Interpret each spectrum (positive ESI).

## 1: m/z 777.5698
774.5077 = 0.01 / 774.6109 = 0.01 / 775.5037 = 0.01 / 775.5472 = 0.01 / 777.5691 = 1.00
Tentative composition C40H82NaO12+. Another ion of the same compound would help confirm this. RT = 490 s

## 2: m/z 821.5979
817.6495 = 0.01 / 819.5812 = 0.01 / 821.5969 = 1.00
Tentative composition C42H86NaO13+. Another ion of the same compound would help confirm this. RT = 491 s

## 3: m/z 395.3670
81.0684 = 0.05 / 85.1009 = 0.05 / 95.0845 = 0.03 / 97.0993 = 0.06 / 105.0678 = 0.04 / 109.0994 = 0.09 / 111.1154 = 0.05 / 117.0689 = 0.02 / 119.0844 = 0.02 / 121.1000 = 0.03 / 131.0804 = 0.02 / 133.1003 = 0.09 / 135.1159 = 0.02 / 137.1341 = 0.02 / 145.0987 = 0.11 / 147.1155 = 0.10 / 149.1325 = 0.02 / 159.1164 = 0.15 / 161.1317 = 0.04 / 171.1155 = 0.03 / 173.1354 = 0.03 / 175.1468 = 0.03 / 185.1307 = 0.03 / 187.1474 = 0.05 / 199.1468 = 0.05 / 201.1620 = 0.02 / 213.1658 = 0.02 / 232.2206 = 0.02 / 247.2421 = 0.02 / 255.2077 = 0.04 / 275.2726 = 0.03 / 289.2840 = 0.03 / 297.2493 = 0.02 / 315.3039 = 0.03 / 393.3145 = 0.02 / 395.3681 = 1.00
Tentative composition C29H47+. This scan alone may not settle the call. RT = 491 s

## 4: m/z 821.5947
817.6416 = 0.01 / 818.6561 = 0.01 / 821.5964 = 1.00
Tentative composition C42H86NaO13+. Another ion of the same compound would help confirm this. RT = 492 s

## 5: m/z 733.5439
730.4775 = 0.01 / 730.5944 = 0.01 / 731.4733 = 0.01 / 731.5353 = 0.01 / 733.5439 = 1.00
Tentative composition C38H78NaO11+. Another ion of the same compound would help confirm this. RT = 492 s

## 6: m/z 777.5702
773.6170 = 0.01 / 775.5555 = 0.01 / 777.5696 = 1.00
Ion formula C40H82NaO12+; adduct and structure open. Another ion of the same compound would help confirm this. RT = 492 s

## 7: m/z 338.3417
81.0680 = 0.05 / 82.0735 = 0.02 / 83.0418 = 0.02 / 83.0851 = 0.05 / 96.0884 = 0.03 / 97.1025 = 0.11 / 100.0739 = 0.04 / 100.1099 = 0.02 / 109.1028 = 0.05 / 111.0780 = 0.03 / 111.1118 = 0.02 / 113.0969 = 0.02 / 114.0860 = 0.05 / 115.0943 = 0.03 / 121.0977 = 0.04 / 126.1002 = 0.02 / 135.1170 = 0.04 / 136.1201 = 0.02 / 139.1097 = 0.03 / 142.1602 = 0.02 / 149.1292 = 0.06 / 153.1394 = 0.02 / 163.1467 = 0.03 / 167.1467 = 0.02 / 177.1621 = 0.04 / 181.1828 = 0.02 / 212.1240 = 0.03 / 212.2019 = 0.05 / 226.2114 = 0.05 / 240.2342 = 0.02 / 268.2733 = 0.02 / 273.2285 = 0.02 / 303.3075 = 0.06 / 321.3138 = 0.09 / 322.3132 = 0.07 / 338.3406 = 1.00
Ion formula C22H44NO+; adduct and structure open. RT = 493 s

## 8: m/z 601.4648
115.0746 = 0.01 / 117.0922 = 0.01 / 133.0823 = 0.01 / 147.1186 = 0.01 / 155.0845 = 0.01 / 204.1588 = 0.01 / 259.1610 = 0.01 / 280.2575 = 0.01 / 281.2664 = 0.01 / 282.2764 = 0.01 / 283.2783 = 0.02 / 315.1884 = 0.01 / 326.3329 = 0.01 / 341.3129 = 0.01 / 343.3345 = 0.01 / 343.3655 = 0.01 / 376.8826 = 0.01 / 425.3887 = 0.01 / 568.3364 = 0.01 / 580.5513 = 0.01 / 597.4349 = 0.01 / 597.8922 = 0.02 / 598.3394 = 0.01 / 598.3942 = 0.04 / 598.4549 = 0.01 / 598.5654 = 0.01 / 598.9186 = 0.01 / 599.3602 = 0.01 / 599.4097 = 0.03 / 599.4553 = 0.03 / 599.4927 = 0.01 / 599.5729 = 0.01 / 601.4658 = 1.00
Tentative composition C32H66NaO8+. Another ion of the same compound would help confirm this. RT = 495 s

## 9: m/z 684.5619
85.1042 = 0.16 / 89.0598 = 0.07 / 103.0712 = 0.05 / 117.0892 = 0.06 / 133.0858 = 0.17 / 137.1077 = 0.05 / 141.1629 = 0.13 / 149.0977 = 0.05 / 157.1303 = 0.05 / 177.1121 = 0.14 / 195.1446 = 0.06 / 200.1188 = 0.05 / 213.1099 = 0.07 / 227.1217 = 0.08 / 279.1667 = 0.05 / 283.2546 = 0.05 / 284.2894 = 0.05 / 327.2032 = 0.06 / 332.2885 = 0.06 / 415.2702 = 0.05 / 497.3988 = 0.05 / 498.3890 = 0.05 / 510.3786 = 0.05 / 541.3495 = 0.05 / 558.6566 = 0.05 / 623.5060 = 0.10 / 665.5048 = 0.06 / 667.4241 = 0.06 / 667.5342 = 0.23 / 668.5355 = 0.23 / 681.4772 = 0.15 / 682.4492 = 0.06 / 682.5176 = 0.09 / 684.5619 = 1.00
Tentative composition C36H78NO10+. RT = 495 s

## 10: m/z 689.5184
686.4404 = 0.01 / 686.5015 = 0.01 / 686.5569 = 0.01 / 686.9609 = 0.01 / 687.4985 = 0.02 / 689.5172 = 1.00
Tentative composition C36H74NaO10+. Another ion of the same compound would help confirm this. RT = 496 s

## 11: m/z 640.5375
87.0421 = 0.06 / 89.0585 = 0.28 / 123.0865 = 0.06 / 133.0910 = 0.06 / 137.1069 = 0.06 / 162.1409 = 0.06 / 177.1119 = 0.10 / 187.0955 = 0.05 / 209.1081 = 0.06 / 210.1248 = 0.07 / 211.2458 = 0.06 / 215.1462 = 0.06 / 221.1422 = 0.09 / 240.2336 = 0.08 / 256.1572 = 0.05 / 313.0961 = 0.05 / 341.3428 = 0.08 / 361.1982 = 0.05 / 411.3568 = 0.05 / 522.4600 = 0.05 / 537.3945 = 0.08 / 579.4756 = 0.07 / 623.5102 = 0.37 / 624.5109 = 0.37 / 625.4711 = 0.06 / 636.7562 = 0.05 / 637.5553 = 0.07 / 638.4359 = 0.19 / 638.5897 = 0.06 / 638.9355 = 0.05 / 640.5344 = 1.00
Tentative composition C34H74NO9+. This scan alone may not settle the call. RT = 496 s

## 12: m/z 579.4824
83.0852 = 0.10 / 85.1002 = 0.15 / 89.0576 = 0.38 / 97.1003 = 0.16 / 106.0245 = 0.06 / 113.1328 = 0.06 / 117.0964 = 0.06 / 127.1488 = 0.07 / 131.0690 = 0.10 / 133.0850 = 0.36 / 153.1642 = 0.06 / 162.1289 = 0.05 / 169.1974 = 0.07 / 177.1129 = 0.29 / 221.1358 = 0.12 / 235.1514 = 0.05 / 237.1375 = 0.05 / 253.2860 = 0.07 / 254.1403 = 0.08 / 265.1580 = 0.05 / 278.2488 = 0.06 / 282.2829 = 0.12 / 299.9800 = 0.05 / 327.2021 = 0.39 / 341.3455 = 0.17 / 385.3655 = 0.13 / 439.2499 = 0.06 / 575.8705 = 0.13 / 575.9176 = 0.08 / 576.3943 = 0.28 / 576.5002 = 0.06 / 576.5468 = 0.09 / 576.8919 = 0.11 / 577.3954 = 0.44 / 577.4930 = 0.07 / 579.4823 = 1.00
Ion C32H67O8+, likely [M+H]+ of C32H66O8; structure open. RT = 497 s

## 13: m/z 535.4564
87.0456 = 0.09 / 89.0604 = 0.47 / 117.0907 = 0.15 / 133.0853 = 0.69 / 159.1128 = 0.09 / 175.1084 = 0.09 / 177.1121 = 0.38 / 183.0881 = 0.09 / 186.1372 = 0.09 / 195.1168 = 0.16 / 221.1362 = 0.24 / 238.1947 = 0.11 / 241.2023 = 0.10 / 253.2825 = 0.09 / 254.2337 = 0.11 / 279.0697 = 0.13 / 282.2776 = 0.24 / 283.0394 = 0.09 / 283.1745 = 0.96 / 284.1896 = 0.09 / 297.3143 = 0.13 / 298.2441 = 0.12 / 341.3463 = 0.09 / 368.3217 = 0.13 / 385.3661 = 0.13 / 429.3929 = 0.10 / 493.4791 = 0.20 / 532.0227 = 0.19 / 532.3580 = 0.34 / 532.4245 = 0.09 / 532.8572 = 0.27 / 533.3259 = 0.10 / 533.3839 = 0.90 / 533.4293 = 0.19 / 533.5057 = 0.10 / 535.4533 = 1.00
Ion C30H63O7+, likely [M+H]+ of C30H62O7; structure open. RT = 499 s

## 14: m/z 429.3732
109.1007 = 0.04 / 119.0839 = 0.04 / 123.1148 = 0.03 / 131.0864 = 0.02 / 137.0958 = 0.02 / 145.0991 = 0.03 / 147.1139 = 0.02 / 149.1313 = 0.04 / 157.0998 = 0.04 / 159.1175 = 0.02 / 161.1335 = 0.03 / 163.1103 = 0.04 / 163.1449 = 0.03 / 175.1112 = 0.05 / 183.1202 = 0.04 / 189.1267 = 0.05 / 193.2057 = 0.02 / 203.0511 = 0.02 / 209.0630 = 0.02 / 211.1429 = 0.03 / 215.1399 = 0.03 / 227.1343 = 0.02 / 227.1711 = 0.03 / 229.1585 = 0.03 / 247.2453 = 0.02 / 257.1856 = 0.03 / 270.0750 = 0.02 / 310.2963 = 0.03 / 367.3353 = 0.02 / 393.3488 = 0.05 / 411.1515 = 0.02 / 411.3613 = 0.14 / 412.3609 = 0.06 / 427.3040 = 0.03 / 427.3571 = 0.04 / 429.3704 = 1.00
Ion formula C29H49O2+; adduct and structure open. RT = 500 s

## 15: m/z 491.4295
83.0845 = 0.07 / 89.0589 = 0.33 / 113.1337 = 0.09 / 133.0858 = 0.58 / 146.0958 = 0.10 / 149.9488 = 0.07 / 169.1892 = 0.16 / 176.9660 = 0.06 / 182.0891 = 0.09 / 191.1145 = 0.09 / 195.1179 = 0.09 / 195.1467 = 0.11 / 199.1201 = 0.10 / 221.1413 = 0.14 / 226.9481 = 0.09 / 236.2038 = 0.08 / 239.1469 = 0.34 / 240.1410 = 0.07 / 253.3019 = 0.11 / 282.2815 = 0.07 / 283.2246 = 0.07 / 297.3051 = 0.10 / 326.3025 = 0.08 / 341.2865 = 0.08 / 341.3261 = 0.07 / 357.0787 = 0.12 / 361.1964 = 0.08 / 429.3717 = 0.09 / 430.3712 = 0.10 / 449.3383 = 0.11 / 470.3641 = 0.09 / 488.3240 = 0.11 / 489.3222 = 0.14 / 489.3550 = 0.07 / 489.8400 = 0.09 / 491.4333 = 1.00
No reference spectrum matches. No confident formula. By mass alone: 146.0958 C10H12N+, 133.0858 C6H13O3+, 89.0589 C4H9O2+. Often a marker: 133.0858 (polyethylene glycol unit), 89.0589 (polyethylene glycol unit); isomers are possible. RT = 500 s

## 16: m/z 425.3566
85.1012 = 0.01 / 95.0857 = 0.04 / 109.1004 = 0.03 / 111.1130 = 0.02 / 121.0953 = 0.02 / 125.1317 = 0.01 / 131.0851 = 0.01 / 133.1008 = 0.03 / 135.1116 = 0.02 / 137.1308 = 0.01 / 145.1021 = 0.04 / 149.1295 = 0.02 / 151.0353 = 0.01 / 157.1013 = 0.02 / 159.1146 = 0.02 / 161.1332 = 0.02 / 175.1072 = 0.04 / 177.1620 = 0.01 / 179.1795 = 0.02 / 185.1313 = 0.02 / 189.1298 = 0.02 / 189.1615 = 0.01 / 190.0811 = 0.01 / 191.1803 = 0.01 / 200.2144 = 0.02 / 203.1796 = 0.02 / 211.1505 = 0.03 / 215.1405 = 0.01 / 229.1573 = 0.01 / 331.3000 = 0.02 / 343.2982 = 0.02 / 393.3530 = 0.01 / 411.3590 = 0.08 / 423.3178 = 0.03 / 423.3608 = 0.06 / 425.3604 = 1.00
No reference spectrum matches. No confident formula. By mass alone: 157.1013 C12H13+, 133.1008 C10H13+, 131.0851 C10H11+, 125.1317 C9H17+, 109.1004 C8H13+, 95.0857 C7H11+, 85.1012 C6H13+. RT = 501 s
